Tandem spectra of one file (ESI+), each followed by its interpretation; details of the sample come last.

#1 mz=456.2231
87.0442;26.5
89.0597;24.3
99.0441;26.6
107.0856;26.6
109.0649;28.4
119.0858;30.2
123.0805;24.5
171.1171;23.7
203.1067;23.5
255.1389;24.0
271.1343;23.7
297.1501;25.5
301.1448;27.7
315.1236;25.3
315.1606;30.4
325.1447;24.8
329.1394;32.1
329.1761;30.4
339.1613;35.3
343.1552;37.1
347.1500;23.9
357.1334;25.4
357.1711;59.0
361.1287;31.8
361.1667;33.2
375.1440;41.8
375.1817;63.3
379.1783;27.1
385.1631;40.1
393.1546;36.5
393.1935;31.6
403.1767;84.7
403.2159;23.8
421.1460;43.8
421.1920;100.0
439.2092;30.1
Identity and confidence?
C22H34NO9+; most likely C22H30O9 as [M+NH4]+. No structure assigned. Retention 6.2 min.

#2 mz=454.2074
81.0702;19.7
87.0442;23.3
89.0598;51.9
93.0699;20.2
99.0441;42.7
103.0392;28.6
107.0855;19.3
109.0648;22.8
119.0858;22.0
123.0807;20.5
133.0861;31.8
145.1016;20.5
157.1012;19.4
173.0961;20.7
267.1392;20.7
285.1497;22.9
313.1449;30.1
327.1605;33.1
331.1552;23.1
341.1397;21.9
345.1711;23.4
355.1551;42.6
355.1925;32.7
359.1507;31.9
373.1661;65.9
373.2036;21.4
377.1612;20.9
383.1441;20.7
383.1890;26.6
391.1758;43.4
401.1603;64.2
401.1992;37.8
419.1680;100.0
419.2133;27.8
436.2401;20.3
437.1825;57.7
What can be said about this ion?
C22H32NO9+; most likely C22H28O9 as [M+NH4]+. No structure assigned. Retention 6.2 min.
Annotated peaks: 81.0702 = C6H9+ | 87.0442 = C4H7O2+ | 89.0598 = C4H9O2+ | 93.0699 = C7H9+ | 99.0441 = C5H7O2+ | 103.0392 = C4H7O3+ | 107.0855 = C8H11+ | 109.0648 = C7H9O+ | 119.0858 = C9H11+ | 123.0807 = C8H11O+ | 133.0861 = C6H13O3+ | 145.1016 = C11H13+ | 157.1012 = C12H13+ | 173.0961 = C12H13O+ | 285.1497 = C18H21O3+ | 331.1552 = C19H23O5+ | 355.1551 = C21H23O5+ | 391.1758 = C21H27O7+ | 401.1603 = C22H25O7+

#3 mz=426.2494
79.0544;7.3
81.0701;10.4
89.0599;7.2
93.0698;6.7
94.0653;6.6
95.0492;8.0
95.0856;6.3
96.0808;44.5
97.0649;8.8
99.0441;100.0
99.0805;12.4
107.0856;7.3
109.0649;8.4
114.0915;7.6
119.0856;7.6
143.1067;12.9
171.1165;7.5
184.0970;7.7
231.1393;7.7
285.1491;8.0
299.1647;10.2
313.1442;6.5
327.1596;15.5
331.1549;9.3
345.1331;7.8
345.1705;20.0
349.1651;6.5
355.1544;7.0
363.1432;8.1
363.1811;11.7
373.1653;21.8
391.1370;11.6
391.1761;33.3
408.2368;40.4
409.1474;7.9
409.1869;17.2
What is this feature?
Best ion formula, uncertain: C22H36NO7+. This scan alone may not settle the call. Retention 6.2 min.
Annotated peaks: 79.0544 = C6H7+ | 81.0701 = C6H9+ | 89.0599 = C4H9O2+ | 93.0698 = C7H9+ | 94.0653 = C6H8N+ | 95.0492 = C6H7O+ | 95.0856 = C7H11+ | 96.0808 = C6H10N+ | 97.0649 = C6H9O+ | 99.0441 = C5H7O2+ | 99.0805 = C6H11O+ | 107.0856 = C8H11+ | 109.0649 = C7H9O+ | 114.0915 = C6H12NO+ | 119.0856 = C9H11+ | 143.1067 = C8H15O2+ | 171.1165 = C13H15+ | 184.0970 = C9H14NO3+ | 299.1647 = C19H23O3+ | 313.1442 = C19H21O4+ | 327.1596 = C20H23O4+ | 331.1549 = C19H23O5+ | 345.1705 = C20H25O5+ | 349.1651 = C19H25O6+ | 363.1811 = C20H27O6+

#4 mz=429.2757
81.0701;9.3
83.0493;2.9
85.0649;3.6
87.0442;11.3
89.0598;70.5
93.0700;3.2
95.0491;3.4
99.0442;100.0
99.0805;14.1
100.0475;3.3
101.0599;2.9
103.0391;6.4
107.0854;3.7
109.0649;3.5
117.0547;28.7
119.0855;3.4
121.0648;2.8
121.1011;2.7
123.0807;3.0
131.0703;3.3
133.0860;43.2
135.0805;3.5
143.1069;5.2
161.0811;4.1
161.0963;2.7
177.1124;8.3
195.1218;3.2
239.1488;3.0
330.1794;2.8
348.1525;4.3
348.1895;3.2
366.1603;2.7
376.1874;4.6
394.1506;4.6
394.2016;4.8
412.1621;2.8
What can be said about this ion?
By mass alone: 143.1069 C8H15O2+, 133.0860 C6H13O3+, 117.0547 C5H9O3+, 103.0391 C4H7O3+, 99.0805 C6H11O+, 99.0442 C5H7O2+, 89.0598 C4H9O2+, 87.0442 C4H7O2+, 81.0701 C6H9+. Formula: undetermined. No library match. Retention 6.2 min.

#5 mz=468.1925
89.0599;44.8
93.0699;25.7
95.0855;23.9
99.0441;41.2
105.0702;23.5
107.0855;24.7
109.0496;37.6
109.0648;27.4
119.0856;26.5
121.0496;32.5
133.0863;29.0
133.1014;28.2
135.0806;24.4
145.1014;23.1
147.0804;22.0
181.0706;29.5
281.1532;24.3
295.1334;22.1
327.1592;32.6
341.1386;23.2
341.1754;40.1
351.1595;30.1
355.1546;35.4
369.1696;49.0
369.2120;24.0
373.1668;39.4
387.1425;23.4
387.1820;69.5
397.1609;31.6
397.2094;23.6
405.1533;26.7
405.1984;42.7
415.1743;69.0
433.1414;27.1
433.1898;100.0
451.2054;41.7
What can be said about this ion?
By mass alone: 145.1014 C11H13+, 135.0806 C9H11O+, 133.1014 C10H13+, 133.0863 C6H13O3+, 121.0496 C4H9O4+, 119.0856 C9H11+, 109.0648 C7H9O+, 109.0496 C3H9O4+, 107.0855 C8H11+, 105.0702 C8H9+, 99.0441 C5H7O2+, 95.0855 C7H11+, 93.0699 C7H9+, 89.0599 C4H9O2+. Formula: undetermined. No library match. Retention 6.2 min.

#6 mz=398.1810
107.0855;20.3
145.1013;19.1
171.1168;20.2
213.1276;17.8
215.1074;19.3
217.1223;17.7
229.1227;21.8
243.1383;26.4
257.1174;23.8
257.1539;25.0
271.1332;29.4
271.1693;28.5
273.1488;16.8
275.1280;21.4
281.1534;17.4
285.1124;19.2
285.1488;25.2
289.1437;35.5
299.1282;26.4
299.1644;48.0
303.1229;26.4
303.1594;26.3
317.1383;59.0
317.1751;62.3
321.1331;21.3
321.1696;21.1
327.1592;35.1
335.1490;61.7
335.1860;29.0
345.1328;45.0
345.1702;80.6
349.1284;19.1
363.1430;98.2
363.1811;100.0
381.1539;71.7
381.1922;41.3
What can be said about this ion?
C19H28NO8+; most likely C19H24O8 as [M+NH4]+. No structure assigned. Retention 6.2 min.
Annotated peaks: 107.0855 = C8H11+ | 145.1013 = C11H13+ | 171.1168 = C13H15+ | 213.1276 = C15H17O+ | 215.1074 = C14H15O2+ | 217.1223 = C14H17O2+ | 229.1227 = C15H17O2+ | 243.1383 = C16H19O2+ | 257.1174 = C16H17O3+ | 257.1539 = C17H21O2+ | 271.1332 = C17H19O3+ | 271.1693 = C18H23O2+ | 273.1488 = C17H21O3+ | 275.1280 = C16H19O4+ | 285.1124 = C17H17O4+ | 285.1488 = C18H21O3+ | 289.1437 = C17H21O4+ | 299.1282 = C18H19O4+ | 303.1229 = C17H19O5+ | 303.1594 = C18H23O4+ | 317.1383 = C18H21O5+ | 321.1331 = C17H21O6+ | 321.1696 = C18H25O5+ | 335.1490 = C18H23O6+ | 345.1328 = C19H21O6+ | 349.1284 = C18H21O7+ | 381.1539 = C19H25O8+

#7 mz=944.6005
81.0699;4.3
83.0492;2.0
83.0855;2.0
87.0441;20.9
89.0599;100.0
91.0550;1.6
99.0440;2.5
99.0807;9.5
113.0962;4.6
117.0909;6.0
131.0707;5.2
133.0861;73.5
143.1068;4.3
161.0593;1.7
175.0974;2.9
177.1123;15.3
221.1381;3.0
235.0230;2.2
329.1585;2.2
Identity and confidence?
Best ion formula, uncertain: C42H90NO21+. Retention 6.3 min.
Annotated peaks: 81.0699 = C6H9+ | 87.0441 = C4H7O2+ | 89.0599 = C4H9O2+ | 99.0807 = C6H11O+ | 113.0962 = C7H13O+ | 117.0909 = C6H13O2+ | 131.0707 = C6H11O3+ | 133.0861 = C6H13O3+ | 143.1068 = C8H15O2+ | 177.1123 = C8H17O4+

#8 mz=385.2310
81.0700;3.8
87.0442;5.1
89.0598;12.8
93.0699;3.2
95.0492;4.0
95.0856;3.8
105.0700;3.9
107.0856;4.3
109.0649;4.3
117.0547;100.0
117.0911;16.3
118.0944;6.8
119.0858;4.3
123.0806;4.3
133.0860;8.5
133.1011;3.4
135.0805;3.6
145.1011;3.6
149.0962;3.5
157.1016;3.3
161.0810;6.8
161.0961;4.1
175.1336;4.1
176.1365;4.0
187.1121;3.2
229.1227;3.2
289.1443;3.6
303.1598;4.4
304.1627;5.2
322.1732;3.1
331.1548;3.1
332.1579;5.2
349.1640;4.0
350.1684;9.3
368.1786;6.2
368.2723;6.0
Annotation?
Best ion formula, uncertain: C17H34N2NaO6+. Another ion of the same compound would help confirm this. Retention 6.3 min.
Annotated peaks: 87.0442 = C4H7O2+ | 89.0598 = C4H9O2+ | 107.0856 = C8H11+ | 109.0649 = C7H9O+ | 117.0547 = C5H9O3+ | 117.0911 = C6H13O2+ | 119.0858 = C9H11+ | 123.0806 = C8H11O+ | 133.0860 = C6H13O3+ | 161.0810 = C7H13O4+ | 161.0961 = C11H13O+ | 175.1336 = C9H19O3+

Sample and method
Source given for the study: environmental samples
Instrument: Q Exactive
Study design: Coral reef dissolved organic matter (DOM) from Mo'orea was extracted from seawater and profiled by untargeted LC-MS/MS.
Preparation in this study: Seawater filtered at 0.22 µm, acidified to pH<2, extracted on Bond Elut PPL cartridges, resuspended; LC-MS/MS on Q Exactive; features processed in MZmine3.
Material: seawater DOM (PPL extract)
Method: Q Exactive LC-MS/MS, PPL extract
Setting: coral reef, Mo'orea
Title: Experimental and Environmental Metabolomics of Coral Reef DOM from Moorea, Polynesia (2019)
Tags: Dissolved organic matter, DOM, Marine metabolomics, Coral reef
